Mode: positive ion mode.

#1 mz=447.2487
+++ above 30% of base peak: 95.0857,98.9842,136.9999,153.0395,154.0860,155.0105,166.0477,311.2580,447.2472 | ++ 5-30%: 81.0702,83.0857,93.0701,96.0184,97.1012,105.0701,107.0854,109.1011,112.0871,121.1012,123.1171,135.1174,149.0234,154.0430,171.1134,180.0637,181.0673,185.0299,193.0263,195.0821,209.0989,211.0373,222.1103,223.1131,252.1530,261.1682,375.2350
Low-mass fragments fit 135.1174 C10H15+, 123.1171 C9H15+, 121.1012 C9H13+, 109.1011 C8H13+, 107.0854 C8H11+, 105.0701 C8H9+, 97.1012 C7H13+, 96.0184 C3H2N3O+, 95.0857 C7H11+, 93.0701 C7H9+, 83.0857 C6H11+, 81.0702 C6H9+. No confident formula. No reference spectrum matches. tR 5.0 min.

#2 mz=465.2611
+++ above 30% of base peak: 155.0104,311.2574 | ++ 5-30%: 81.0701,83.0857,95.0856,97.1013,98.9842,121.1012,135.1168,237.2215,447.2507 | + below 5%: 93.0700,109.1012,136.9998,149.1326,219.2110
Ion formula probably C22H42O8P+. tR 5.0 min.
Assigned peaks: 81.0701: C6H9+; 83.0857: C6H11+; 93.0700: C7H9+; 95.0856: C7H11+; 97.1013: C7H13+; 98.9842: H4O4P+; 109.1012: C8H13+; 121.1012: C9H13+; 135.1168: C10H15+; 136.9998: C3H6O4P+; 149.1326: C11H17+; 155.0104: C3H8O5P+; 219.2110: C16H27+; 237.2215: C16H29O+; 311.2574: C19H35O3+; 447.2507: C22H40O7P+ (H2O lost)

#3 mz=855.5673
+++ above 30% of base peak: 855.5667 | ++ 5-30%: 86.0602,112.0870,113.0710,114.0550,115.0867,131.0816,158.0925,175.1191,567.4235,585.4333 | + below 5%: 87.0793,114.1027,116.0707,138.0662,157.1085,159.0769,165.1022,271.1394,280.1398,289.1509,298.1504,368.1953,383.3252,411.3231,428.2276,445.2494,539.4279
Low-mass fragments fit 131.0816 C5H11N2O2+, 116.0707 C5H10NO2+, 115.0867 C5H11N2O+, 114.0550 C5H8NO2+, 113.0710 C5H9N2O+, 86.0602 C4H8NO+. No confident formula. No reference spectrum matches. tR 4.9 min.

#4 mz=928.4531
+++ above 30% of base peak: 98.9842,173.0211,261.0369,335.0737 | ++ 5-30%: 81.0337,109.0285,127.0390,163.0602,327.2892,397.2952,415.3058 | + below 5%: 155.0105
Ion formula probably C38H75NO22P+. tR 4.9 min.
Assigned peaks: 81.0337: C5H5O+; 98.9842: H4O4P+; 109.0285: C6H5O2+; 127.0390: C6H7O3+; 155.0105: C3H8O5P+; 163.0602: C6H11O5+; 173.0211: C3H10O6P+; 261.0369: C6H14O9P+; 327.2892: C20H39O3+; 335.0737: C9H20O11P+; 397.2952: C23H41O5+; 415.3058: C23H43O6+
Possible structures for C38H71O22P [M+NH4]+ (probability): LPIM2(17:0/0:0), CCCCCCCCCCCCCCCCC(=O)OCC(O)COP(=O)(O)OC1C(OC2OC(CO)C(O)C(O)C2O)C(O)C(O)C(O)C1OC1OC(CO)C(O)C(O)C1O (0.48); other (0.52)

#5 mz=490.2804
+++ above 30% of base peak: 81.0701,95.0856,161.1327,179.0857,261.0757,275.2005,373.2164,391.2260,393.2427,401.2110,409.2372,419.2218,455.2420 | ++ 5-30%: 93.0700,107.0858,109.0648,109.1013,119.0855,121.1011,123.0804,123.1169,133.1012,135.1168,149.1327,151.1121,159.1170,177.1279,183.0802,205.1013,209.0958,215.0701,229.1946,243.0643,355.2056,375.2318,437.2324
Ion C27H40NO7+, likely [M+NH4]+ of C27H36O7; structure open. tR 5.0 min.
Assigned peaks: 81.0701: C6H9+; 93.0700: C7H9+; 95.0856: C7H11+; 107.0858: C8H11+; 109.0648: C7H9O+; 109.1013: C8H13+; 119.0855: C9H11+; 121.1011: C9H13+; 123.0804: C8H11O+; 123.1169: C9H15+; 133.1012: C10H13+; 135.1168: C10H15+; 149.1327: C11H17+; 151.1121: C10H15O+; 159.1170: C12H15+; 161.1327: C12H17+; 177.1279: C12H17O+; 179.0857: C14H11+; 183.0802: C13H11O+; 205.1013: C16H13+; 209.0958: C15H13O+; 215.0701: C13H11O3+; 229.1946: C17H25+; 243.0643: C14H11O4+; 261.0757: C14H13O5+; 275.2005: C18H27O2+; 355.2056: C26H27O+; 373.2164: C26H29O2+; 375.2318: C26H31O2+; 391.2260: C26H31O3+ (CH9NO4 lost); 393.2427: C26H33O3+ (CH7NO4 lost); 401.2110: C27H29O3+ (H11NO4 lost); 409.2372: C26H33O4+ (CH7NO3 lost); 419.2218: C27H31O4+ (H9NO3 lost); 437.2324: C27H33O5+ (2 H2O + NH3 lost); 455.2420: C27H35O6+ (H2O + NH3 lost)

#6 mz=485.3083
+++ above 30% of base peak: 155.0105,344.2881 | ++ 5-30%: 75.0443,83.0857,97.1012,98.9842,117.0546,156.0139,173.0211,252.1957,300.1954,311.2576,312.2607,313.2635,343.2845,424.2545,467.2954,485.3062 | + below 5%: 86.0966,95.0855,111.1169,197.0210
Precursor loses C2H8NO4P to 344.2881. Low-mass fragments fit 117.0546 C5H9O3+, 97.1012 C7H13+, 83.0857 C6H11+, 75.0443 C3H7O2+. No confident formula. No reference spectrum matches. tR 5.0 min.

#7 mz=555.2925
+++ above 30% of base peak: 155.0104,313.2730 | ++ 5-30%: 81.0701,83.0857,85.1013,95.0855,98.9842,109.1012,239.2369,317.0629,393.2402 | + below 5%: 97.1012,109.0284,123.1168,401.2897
Probably LPI 16:0, C25H49O12P, as [M+H-H2O]+. tR 5.0 min.
Assigned peaks: 81.0701: C6H9+; 83.0857: C6H11+; 85.1013: C6H13+; 95.0855: C7H11+; 97.1012: C7H13+; 98.9842: H4O4P+; 109.0284: C6H5O2+; 109.1012: C8H13+; 123.1168: C9H15+; 155.0104: C3H8O5P+; 239.2369: C16H31O+; 313.2730: C19H37O3+; 317.0629: C9H18O10P+; 393.2402: C19H38O6P+; 401.2897: C22H41O6+

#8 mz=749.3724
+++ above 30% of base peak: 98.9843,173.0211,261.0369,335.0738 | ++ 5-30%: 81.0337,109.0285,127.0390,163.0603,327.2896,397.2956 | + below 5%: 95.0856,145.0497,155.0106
Likely LPIM1(17:0/0:0), CCCCCCCCCCCCCCCCC(=O)OCC(O)COP(=O)(O)OC1C(O)C(O)C(O)C(O)C1OC1OC(CO)C(O)C(O)C1O or a close isomer (C32H61O17P, [M+H]+). tR 4.9 min.
Assigned peaks: 81.0337: C5H5O+; 95.0856: C7H11+; 98.9843: H4O4P+; 109.0285: C6H5O2+; 127.0390: C6H7O3+; 145.0497: C6H9O4+; 155.0106: C3H8O5P+; 163.0603: C6H11O5+; 173.0211: C3H10O6P+; 261.0369: C6H14O9P+; 327.2896: C20H39O3+; 335.0738: C9H20O11P+; 397.2956: C23H41O5+
Possible structures for C32H61O17P [M+H]+ (probability): LPIM1(17:0/0:0), CCCCCCCCCCCCCCCCC(=O)OCC(O)COP(=O)(O)OC1C(O)C(O)C(O)C(O)C1OC1OC(CO)C(O)C(O)C1O (0.72); other (0.28)

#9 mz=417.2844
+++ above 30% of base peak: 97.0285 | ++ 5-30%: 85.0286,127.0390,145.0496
Ion formula probably C22H41O7+. tR 4.9 min.
Assigned peaks: 85.0286: C4H5O2+; 97.0285: C5H5O2+; 127.0390: C6H7O3+; 145.0496: C6H9O4+

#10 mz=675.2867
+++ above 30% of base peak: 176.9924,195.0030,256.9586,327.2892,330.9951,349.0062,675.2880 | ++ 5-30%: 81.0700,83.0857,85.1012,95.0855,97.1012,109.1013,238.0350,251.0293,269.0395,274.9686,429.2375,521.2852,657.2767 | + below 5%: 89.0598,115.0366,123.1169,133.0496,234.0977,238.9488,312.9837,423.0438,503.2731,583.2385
Precursor loses H2O to 657.2767. Low-mass fragments fit 109.1013 C8H13+, 97.1012 C7H13+, 95.0855 C7H11+, 85.1012 C6H13+, 83.0857 C6H11+, 81.0700 C6H9+. No confident formula. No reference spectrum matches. tR 5.0 min.

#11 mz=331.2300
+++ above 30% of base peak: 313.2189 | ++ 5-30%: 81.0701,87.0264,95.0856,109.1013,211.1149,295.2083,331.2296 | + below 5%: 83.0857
Ion C18H35O3S+, likely [M+H]+ of C18H34O3S; structure open. tR 4.9 min.
Assigned peaks: 81.0701: C6H9+; 83.0857: C6H11+; 87.0264: C4H7S+; 95.0856: C7H11+; 109.1013: C8H13+; 295.2083: C18H31OS+ (2 H2O lost); 313.2189: C18H33O2S+ (H2O lost); 331.2296: C18H35O3S+ (precursor)
Possible structures for C18H34O3S [M+H]+ (probability): O=C(O)CCCCCCCC1CCC(CCCCCCO)S1 (in silico) (0.07); 8-[3-[(2R)-2-hydroxyoctyl]thiiran-2-yl]octanoic acid, CCCCCCC(O)CC1SC1CCCCCCCC(=O)O (0.04); other (0.89)

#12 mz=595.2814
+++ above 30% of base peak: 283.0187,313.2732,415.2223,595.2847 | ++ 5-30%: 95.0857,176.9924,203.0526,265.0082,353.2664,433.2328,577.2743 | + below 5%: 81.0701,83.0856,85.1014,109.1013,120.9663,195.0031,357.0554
Probably LPI 16:0, C25H49O12P, as [M+Na]+. tR 5.0 min.
Assigned peaks: 81.0701: C6H9+; 83.0856: C6H11+; 85.1014: C6H13+; 95.0857: C7H11+; 109.1013: C8H13+; 176.9924: C3H7NaO5P+; 195.0031: C3H9NaO6P+; 203.0526: C6H12NaO6+; 265.0082: C6H11NaO8P+; 283.0187: C6H13NaO9P+; 313.2732: C19H37O3+; 353.2664: C19H38NaO4+; 357.0554: C9H19NaO11P+; 415.2223: C19H37NaO6P+; 433.2328: C19H39NaO7P+; 577.2743: C25H47NaO11P+ (H2O lost); 595.2847: C25H49NaO12P+ (precursor)

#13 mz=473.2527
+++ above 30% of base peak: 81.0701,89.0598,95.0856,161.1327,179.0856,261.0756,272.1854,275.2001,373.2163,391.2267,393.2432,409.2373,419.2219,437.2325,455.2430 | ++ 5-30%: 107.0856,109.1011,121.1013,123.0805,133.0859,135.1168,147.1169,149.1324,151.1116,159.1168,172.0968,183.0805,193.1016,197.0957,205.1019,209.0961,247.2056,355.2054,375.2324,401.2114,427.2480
Ion formula probably C27H37O7+. Another ion of the same compound would help confirm this. tR 5.0 min.
Assigned peaks: 81.0701: C6H9+; 95.0856: C7H11+; 107.0856: C8H11+; 109.1011: C8H13+; 121.1013: C9H13+; 123.0805: C8H11O+; 135.1168: C10H15+; 147.1169: C11H15+; 149.1324: C11H17+; 151.1116: C10H15O+; 159.1168: C12H15+; 161.1327: C12H17+; 179.0856: C14H11+; 183.0805: C13H11O+; 193.1016: C15H13+; 197.0957: C14H13O+; 205.1019: C16H13+; 209.0961: C15H13O+; 247.2056: C17H27O+; 261.0756: C14H13O5+; 275.2001: C18H27O2+; 355.2054: C26H27O+; 373.2163: C26H29O2+; 375.2324: C26H31O2+ (CH6O5 lost); 391.2267: C26H31O3+ (CH6O4 lost); 393.2432: C26H33O3+ (CH4O4 lost); 401.2114: C27H29O3+ (H8O4 lost); 409.2373: C26H33O4+ (CH2O2 + H2O lost); 419.2219: C27H31O4+ (3 H2O lost); 427.2480: C26H35O5+ (CH2O2 lost); 437.2325: C27H33O5+ (2 H2O lost); 455.2430: C27H35O6+ (H2O lost)

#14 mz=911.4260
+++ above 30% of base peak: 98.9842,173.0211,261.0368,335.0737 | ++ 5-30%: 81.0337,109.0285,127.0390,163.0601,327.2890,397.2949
Ion formula probably C38H72O22P+. tR 4.9 min.
Assigned peaks: 81.0337: C5H5O+; 98.9842: H4O4P+; 109.0285: C6H5O2+; 127.0390: C6H7O3+; 163.0601: C6H11O5+; 173.0211: C3H10O6P+; 261.0368: C6H14O9P+; 327.2890: C20H39O3+; 335.0737: C9H20O11P+; 397.2949: C23H41O5+
Possible structures for C38H71O22P [M+H]+ (probability): LPIM2(17:0/0:0), CCCCCCCCCCCCCCCCC(=O)OCC(O)COP(=O)(O)OC1C(OC2OC(CO)C(O)C(O)C2O)C(O)C(O)C(O)C1OC1OC(CO)C(O)C(O)C1O (0.44); other (0.56)

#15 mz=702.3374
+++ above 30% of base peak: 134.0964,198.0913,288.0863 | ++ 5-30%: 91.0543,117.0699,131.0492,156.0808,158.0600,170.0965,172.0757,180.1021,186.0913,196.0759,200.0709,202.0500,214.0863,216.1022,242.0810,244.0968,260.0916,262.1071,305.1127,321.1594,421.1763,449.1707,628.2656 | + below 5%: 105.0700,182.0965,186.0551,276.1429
Low-mass fragments fit 170.0965 C12H12N+, 156.0808 C11H10N+, 134.0964 C9H12N+, 117.0699 C9H9+, 91.0543 C7H7+. No confident formula. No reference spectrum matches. tR 4.9 min.

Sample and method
Organism: Amycolatopsis
MS platform: Q-Exactive
Preparation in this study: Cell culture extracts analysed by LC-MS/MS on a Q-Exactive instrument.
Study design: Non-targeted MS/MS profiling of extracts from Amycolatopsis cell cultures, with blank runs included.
Material: cell culture extract
Method: Q-Exactive LC-MS/MS
Data set: Amycolatopsis Extracts
Repository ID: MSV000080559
